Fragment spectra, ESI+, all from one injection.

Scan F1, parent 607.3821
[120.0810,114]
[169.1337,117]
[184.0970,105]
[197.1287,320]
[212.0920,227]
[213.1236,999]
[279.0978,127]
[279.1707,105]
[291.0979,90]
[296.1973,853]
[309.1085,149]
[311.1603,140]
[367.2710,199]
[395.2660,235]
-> [M+H]+ of C30H50N6O7; a weak lead is CC(C)C(NC(=O)C1CCCN1)C(=O)NC(C(=O)NC(C(=O)N1CCCC1C(=O)N1CCCC1C(=O)O)C(C)C)C(C)C or something close to it. Likely class: Polypeptides. Eluted at 2.5 min.
Fragment ions: 395.2660 C20H35N4O4+ | 367.2710 C19H35N4O3+ | 311.1603 C15H23N2O5+ | 296.1973 C15H26N3O3+ | 291.0979 C14H15N2O5+ | 279.1707 C15H23N2O3+ | 279.0978 C13H15N2O5+ | 213.1236 C10H17N2O3+ | 212.0920 C10H14NO4+ | 197.1287 C10H17N2O2+ | 184.0970 C9H14NO3+ | 169.1337 C9H17N2O+
Possible structures for C30H50N6O7 [M+H]+ (probability): CC(C)C(NC(=O)C1CCCN1)C(=O)NC(C(=O)NC(C(=O)N1CCCC1C(=O)N1CCCC1C(=O)O)C(C)C)C(C)C (61%) | CC(C)C(N)C(=O)N1CCCC1C(=O)NC(C(=O)NC(C(=O)N1CCCC1C(=O)N1CCCC1C(=O)O)C(C)C)C(C)C (in silico) (4%) | something else (35%)

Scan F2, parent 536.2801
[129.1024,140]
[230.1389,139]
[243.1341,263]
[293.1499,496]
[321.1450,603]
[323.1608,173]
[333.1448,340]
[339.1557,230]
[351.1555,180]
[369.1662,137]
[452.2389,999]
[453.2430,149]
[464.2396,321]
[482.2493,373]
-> Mass differences fit 3 H2O to 482.2493. Eluted at 2.6 min.

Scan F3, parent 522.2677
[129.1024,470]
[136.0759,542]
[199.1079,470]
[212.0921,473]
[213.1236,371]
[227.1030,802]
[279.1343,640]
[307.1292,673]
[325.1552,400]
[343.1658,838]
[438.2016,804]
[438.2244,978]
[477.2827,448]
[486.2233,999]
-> Low-mass fragments fit 136.0759 C8H10NO+. Eluted at 2.6 min.

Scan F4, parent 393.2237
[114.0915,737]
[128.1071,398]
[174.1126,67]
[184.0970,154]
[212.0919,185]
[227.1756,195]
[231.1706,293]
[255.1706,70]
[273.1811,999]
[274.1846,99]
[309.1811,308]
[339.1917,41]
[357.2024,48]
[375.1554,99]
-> Ion formula probably C17H33N2O8+. Eluted at 2.6 min.
Fragment ions: 357.2024 C17H29N2O6+ loss of 2 H2O | 339.1917 C17H27N2O5+ loss of 3 H2O | 309.1811 C16H25N2O4+ loss of CH8O4 | 273.1811 C13H25N2O4+ | 255.1706 C13H23N2O3+ | 231.1706 C11H23N2O3+ | 227.1756 C12H23N2O2+ | 212.0919 C10H14NO4+ | 184.0970 C9H14NO3+ | 174.1126 C8H16NO3+ | 128.1071 C7H14NO+ | 114.0915 C6H12NO+

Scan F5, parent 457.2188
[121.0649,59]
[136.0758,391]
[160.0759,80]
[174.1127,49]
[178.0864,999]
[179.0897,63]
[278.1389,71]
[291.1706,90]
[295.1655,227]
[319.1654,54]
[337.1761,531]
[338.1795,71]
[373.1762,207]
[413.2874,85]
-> Likely formula C21H32N2O9 ([M+H]+, ion C21H33N2O9+). Eluted at 2.6 min.
Fragment ions: 373.1762 C20H25N2O5+ loss of CH8O4 | 337.1761 C17H25N2O5+ | 319.1654 C17H23N2O4+ | 295.1655 C15H23N2O4+ | 291.1706 C16H23N2O3+ | 278.1389 C15H20NO4+ | 178.0864 C10H12NO2+ | 174.1127 C8H16NO3+ | 160.0759 C10H10NO+ | 136.0758 C8H10NO+ | 121.0649 C8H9O+

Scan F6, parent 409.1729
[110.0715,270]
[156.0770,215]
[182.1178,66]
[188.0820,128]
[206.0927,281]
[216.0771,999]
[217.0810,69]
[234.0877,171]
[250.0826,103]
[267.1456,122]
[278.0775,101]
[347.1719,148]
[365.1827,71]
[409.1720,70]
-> Mass differences fit C8H13NO5 to 206.0927. Low-mass fragments fit 156.0770 C6H10N3O2+, 110.0715 C5H8N3+. Formula candidates: C18H25N4O7+ (93% of fragment height). Eluted at 2.6 min.

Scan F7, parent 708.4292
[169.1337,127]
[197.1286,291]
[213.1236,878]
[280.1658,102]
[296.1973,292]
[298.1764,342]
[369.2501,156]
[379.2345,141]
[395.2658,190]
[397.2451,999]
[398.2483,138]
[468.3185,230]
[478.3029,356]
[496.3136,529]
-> Likely CC(C)C(NC(=O)C(NC(=O)C1CCCN1C(=O)C(N)C(C)O)C(C)C)C(=O)NC(C(=O)N1CCCC1C(=O)N1CCCC1C(=O)O)C(C)C or a close isomer (C34H57N7O9, [M+H]+). Likely class: Polypeptides. Eluted at 2.6 min.
Fragment ions: 496.3136 C24H42N5O6+ | 298.1764 C14H24N3O4+ | 296.1973 C15H26N3O3+ | 280.1658 C14H22N3O3+ | 213.1236 C10H17N2O3+ | 197.1286 C10H17N2O2+ | 169.1337 C9H17N2O+
Possible structures for C34H57N7O9 [M+H]+ (probability): CC(C)C(NC(=O)C(NC(=O)C1CCCN1C(=O)C(N)C(C)O)C(C)C)C(=O)NC(C(=O)N1CCCC1C(=O)N1CCCC1C(=O)O)C(C)C (80%) | something else (20%)

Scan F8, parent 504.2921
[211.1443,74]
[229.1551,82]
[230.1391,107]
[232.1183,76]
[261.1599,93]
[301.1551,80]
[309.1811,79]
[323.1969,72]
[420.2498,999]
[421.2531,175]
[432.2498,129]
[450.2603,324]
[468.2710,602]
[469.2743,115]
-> Mass differences fit 2 H2O to 468.2710, 3 H2O to 450.2603. Eluted at 2.6 min.

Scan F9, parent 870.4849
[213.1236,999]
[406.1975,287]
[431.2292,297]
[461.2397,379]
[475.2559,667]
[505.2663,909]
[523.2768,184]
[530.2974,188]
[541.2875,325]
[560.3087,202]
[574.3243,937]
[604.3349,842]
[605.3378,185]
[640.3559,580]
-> Not annotated. Eluted at 2.6 min.

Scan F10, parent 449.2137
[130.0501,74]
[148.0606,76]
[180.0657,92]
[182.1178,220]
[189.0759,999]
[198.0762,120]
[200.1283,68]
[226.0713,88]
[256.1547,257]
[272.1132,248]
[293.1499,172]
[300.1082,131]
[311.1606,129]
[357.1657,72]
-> Ion formula probably C19H33N2O10+. A better scan would help confirm this. Eluted at 2.7 min.
Fragment ions: 357.1657 C16H25N2O7+ loss of C3H8O3 | 311.1606 C15H23N2O5+ | 300.1082 C13H18NO7+ | 272.1132 C12H18NO6+ | 256.1547 C13H22NO4+ | 226.0713 C10H12NO5+ | 200.1283 C10H18NO3+ | 198.0762 C9H12NO4+ | 189.0759 C8H13O5+ | 182.1178 C10H16NO2+ | 180.0657 C9H10NO3+ | 148.0606 C5H10NO4+ | 130.0501 C5H8NO3+

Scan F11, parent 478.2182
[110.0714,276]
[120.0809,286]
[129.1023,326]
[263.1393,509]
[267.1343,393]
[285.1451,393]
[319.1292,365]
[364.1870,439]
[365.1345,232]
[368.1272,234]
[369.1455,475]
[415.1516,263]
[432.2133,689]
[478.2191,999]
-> Likely formula C23H31N3O8 ([M+H]+, ion C23H32N3O8+). Eluted at 2.7 min.
Fragment ions: 478.2191 C23H32N3O8+ (precursor) | 432.2133 C22H30N3O6+ loss of CH2O2 | 415.1516 C21H23N2O7+ loss of C2H9NO | 369.1455 C20H21N2O5+ | 368.1272 C21H20O6+• | 365.1345 C17H21N2O7+ | 364.1870 C18H26N3O5+ | 319.1292 C16H19N2O5+ | 285.1451 C13H21N2O5+ | 267.1343 C13H19N2O4+ | 263.1393 C14H19N2O3+ | 110.0714 C5H8N3+

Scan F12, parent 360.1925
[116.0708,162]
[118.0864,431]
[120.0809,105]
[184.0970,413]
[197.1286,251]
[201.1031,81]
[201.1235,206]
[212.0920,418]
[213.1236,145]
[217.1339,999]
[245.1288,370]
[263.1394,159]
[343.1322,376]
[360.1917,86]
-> [M+H]+ of C19H25N3O4; a weak lead is Pro-Phe-Pro, O=C(NC(Cc1ccccc1)C(=O)N1CCCC1C(=O)O)C1CCCN1 or something close to it. Eluted at 2.7 min.
Fragment ions: 360.1917 C19H26N3O4+ (precursor) | 263.1394 C14H19N2O3+ loss of C5H7NO | 245.1288 C14H17N2O2+ | 217.1339 C13H17N2O+ | 213.1236 C10H17N2O3+ | 212.0920 C10H14NO4+ | 201.1235 C9H17N2O3+ | 201.1031 C12H13N2O+ | 197.1286 C10H17N2O2+ | 184.0970 C9H14NO3+ | 118.0864 C5H12NO2+ | 116.0708 C5H10NO2+
Possible structures for C19H25N3O4 [M+H]+ (probability): Pro-Phe-Pro, O=C(NC(Cc1ccccc1)C(=O)N1CCCC1C(=O)O)C1CCCN1 (28%) | Phe-Pro-Pro, NC(Cc1ccccc1)C(=O)N1CCCC1C(=O)N1CCCC1C(=O)O (22%) | something else (50%)

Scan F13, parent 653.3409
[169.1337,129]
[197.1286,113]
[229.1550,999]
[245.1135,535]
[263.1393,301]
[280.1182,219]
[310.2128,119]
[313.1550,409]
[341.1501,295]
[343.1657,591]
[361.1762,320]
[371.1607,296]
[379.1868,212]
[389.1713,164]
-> Likely formula C31H48N4O11 ([M+H]+, ion C31H49N4O11+). A better scan would help confirm this. Eluted at 2.7 min.
Fragment ions: 389.1713 C20H25N2O6+ | 379.1868 C19H27N2O6+ | 371.1607 C20H23N2O5+ | 361.1762 C19H25N2O5+ | 343.1657 C19H23N2O4+ | 341.1501 C19H21N2O4+ | 313.1550 C18H21N2O3+ | 310.2128 C16H28N3O3+ | 280.1182 C14H18NO5+ | 263.1393 C14H19N2O3+ | 245.1135 C10H17N2O5+ | 229.1550 C11H21N2O3+ | 197.1286 C10H17N2O2+ | 169.1337 C9H17N2O+

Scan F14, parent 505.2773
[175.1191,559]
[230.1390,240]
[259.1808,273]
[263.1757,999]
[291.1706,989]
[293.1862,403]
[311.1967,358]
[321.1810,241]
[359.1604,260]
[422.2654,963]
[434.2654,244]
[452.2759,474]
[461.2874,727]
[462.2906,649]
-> Ion formula probably C24H37N6O6+. A better scan would help confirm this. Eluted at 2.7 min.
Fragment ions: 461.2874 C23H37N6O4+ loss of CO2 | 452.2759 C21H36N6O5+• | 434.2654 C23H36N3O5+ loss of CHN3O | 422.2654 C22H36N3O5+ loss of C2HN3O | 359.1604 C19H23N2O5+ | 321.1810 C17H25N2O4+ | 311.1967 C16H27N2O4+ | 293.1862 C16H25N2O3+ | 291.1706 C16H23N2O3+ | 263.1757 C15H23N2O2+ | 259.1808 C16H23N2O+ | 230.1390 C11H20NO4+ | 175.1191 C6H15N4O2+

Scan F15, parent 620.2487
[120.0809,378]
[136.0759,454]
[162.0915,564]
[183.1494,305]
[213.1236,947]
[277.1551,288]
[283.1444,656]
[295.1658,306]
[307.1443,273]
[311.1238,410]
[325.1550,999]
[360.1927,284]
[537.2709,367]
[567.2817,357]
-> Low-mass fragments fit 136.0759 C8H10NO+. Eluted at 2.7 min.

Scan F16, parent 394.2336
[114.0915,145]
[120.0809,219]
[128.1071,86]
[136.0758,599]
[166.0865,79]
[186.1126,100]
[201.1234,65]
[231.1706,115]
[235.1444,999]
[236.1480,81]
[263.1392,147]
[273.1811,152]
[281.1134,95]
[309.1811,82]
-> [M+H]+ of C20H31N3O5; a weak lead is Tyr-Val-Ile, CCC(C)C(NC(=O)C(NC(=O)C(N)Cc1ccc(O)cc1)C(C)C)C(=O)O or something close to it. Eluted at 2.7 min.
Fragment ions: 309.1811 C16H25N2O4+ loss of C4H7NO | 281.1134 C13H17N2O5+ | 273.1811 C13H25N2O4+ | 263.1392 C14H19N2O3+ | 235.1444 C13H19N2O2+ | 231.1706 C11H23N2O3+ | 201.1234 C9H17N2O3+ | 186.1126 C9H16NO3+ | 166.0865 C9H12NO2+ | 136.0758 C8H10NO+ | 128.1071 C7H14NO+ | 114.0915 C6H12NO+
Possible structures for C20H31N3O5 [M+H]+ (probability): Tyr-Val-Leu, CC(C)CC(NC(=O)C(NC(=O)C(N)Cc1ccc(O)cc1)C(C)C)C(=O)O (11%) | Tyr-Val-Ile, CCC(C)C(NC(=O)C(NC(=O)C(N)Cc1ccc(O)cc1)C(C)C)C(=O)O (7%) | something else (82%)

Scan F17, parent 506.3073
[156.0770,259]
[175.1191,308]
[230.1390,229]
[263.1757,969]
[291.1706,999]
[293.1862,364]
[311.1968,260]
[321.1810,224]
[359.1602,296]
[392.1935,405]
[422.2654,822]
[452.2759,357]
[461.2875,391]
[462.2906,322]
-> Mass differences fit CH3NO to 461.2875, 3 H2O to 452.2759. Low-mass fragments fit 156.0770 C6H10N3O2+. Eluted at 2.7 min.

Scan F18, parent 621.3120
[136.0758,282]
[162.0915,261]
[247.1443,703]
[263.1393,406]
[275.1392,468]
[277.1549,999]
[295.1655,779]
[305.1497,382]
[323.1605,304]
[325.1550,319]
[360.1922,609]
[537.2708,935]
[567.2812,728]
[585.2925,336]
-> Mass differences fit 2 H2O to 585.2925, 3 H2O to 567.2812. Low-mass fragments fit 136.0758 C8H10NO+. Eluted at 2.8 min.

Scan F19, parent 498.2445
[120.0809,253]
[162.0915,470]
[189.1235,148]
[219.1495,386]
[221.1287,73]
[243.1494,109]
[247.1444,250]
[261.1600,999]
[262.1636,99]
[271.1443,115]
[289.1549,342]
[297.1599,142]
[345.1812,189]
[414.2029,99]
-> Likely formula C23H35N3O9 ([M+H]+, ion C23H36N3O9+). Eluted at 2.8 min.
Fragment ions: 414.2029 C22H28N3O5+ loss of CH8O4 | 345.1812 C19H25N2O4+ | 289.1549 C16H21N2O3+ | 271.1443 C16H19N2O2+ | 261.1600 C15H21N2O2+ | 247.1444 C14H19N2O2+ | 243.1494 C15H19N2O+ | 221.1287 C12H17N2O2+ | 219.1495 C13H19N2O+ | 189.1235 C8H17N2O3+ | 162.0915 C10H12NO+

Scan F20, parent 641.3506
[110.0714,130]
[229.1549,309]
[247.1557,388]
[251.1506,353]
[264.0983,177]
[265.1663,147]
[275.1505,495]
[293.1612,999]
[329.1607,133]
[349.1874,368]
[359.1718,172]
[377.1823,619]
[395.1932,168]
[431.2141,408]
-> Likely formula C29H48N6O10 ([M+H]+, ion C29H49N6O10+). A better scan would help confirm this. Eluted at 2.8 min.
Fragment ions: 431.2141 C18H31N4O8+ | 395.1932 C18H27N4O6+ | 293.1612 C14H21N4O3+ | 275.1505 C14H19N4O2+ | 265.1663 C13H21N4O2+ | 264.0983 C12H14N3O4+ | 251.1506 C12H19N4O2+ | 247.1557 C13H19N4O+ | 229.1549 C11H21N2O3+ | 110.0714 C5H8N3+

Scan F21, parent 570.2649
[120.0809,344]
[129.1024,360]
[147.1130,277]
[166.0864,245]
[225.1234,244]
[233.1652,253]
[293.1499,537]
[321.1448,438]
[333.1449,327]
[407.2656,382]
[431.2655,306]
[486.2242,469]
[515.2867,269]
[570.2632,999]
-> Low-mass fragments fit 147.1130 C6H15N2O2+. Eluted at 2.8 min.

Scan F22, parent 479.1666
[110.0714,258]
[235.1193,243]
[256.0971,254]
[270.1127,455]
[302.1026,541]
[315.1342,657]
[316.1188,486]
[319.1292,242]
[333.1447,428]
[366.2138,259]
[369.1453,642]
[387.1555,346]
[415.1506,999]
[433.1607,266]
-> Likely formula C22H26N2O10 ([M+H]+, ion C22H27N2O10+). Eluted at 2.8 min.
Fragment ions: 433.1607 C21H25N2O8+ loss of CH2O2 | 415.1506 C21H23N2O7+ loss of CH2O2 + H2O | 387.1555 C20H23N2O6+ loss of C2H4O4 | 369.1453 C20H21N2O5+ | 333.1447 C17H21N2O5+ | 319.1292 C16H19N2O5+ | 316.1188 C17H18NO5+ | 315.1342 C17H19N2O4+ | 302.1026 C16H16NO5+ | 270.1127 C16H16NO3+ | 256.0971 C15H14NO3+

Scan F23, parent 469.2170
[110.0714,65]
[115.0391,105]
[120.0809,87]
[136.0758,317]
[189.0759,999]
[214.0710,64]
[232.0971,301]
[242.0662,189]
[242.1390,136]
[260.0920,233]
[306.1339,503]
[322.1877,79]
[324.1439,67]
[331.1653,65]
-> Low-mass fragments fit 136.0758 C8H10NO+, 115.0391 C5H7O3+, 110.0714 C5H8N3+. Formula candidates: C22H33N2O9+ (93% of fragment height). Eluted at 2.8 min.

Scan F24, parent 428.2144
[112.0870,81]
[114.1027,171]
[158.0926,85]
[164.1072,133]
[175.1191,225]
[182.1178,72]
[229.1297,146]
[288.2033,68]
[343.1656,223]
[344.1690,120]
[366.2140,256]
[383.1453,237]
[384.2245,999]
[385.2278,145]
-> Mass differences fit CO2 to 384.2245. Low-mass fragments fit 164.1072 C10H14NO+, 158.0926 C6H12N3O2+, 114.1027 C5H12N3+, 112.0870 C5H10N3+. Formula candidates: C18H30N5O7+ (92% of fragment height). Eluted at 2.8 min.

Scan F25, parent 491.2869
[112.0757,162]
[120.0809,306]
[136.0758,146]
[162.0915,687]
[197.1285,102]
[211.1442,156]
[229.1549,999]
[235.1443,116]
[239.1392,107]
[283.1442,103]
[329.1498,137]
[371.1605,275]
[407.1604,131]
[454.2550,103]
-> Ion formula probably C25H39N4O6+. Eluted at 2.8 min.
Fragment ions: 329.1498 C18H21N2O4+ | 283.1442 C17H19N2O2+ | 239.1392 C12H19N2O3+ | 235.1443 C13H19N2O2+ | 229.1549 C11H21N2O3+ | 211.1442 C11H19N2O2+ | 197.1285 C10H17N2O2+ | 162.0915 C10H12NO+ | 136.0758 C8H10NO+ | 112.0757 C6H10NO+

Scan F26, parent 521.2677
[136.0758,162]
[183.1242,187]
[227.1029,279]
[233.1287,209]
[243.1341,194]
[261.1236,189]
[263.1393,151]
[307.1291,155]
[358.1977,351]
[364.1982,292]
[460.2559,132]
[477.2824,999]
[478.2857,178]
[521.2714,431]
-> Low-mass fragments fit 136.0758 C8H10NO+. Eluted at 2.8 min.

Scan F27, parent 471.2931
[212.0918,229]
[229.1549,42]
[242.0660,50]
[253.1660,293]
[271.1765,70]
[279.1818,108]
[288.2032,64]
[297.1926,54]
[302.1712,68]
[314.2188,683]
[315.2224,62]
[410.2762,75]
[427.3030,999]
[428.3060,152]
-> Mass differences fit CO2 to 427.3030. Eluted at 2.8 min.

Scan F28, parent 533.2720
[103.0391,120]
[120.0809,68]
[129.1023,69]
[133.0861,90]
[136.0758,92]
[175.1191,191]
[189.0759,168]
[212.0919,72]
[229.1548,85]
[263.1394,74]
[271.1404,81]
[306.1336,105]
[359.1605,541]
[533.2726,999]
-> Likely formula C25H36N6O7 ([M+H]+, ion C25H37N6O7+). Eluted at 2.8 min.
Fragment ions: 533.2726 C25H37N6O7+ (precursor) | 359.1605 C19H23N2O5+ | 306.1336 C16H20NO5+ | 271.1404 C11H19N4O4+ | 263.1394 C14H19N2O3+ | 229.1548 C11H21N2O3+ | 212.0919 C10H14NO4+ | 189.0759 C8H13O5+ | 175.1191 C6H15N4O2+ | 136.0758 C8H10NO+ | 103.0391 C4H7O3+

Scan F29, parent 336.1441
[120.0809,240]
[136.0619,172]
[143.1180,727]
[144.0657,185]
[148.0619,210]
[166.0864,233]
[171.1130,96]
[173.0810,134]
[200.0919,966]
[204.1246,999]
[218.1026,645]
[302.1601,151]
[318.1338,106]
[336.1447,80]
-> Mass differences fit H2O to 318.1338. Low-mass fragments fit 173.0810 C8H13O4+, 171.1130 C8H15N2O2+, 148.0619 C6H6N5+, 144.0657 C6H10NO3+, 143.1180 C7H15N2O+, 136.0619 C5H6N5+. Eluted at 2.8 min.

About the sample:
Sample origin: Rhizobacter sp. OV335
Mass spectrometer: Q Exactive
Preparation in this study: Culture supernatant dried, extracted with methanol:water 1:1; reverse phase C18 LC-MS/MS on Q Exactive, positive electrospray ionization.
Sample metadata: method: C18 reverse phase, positive mode, Q Exactive; strain: Rhizobacter sp. OV335; extract: methanol-water (1:1); material: culture supernatant; medium: R2A
Dataset: Populus trees 153 microbial isolates
Accession: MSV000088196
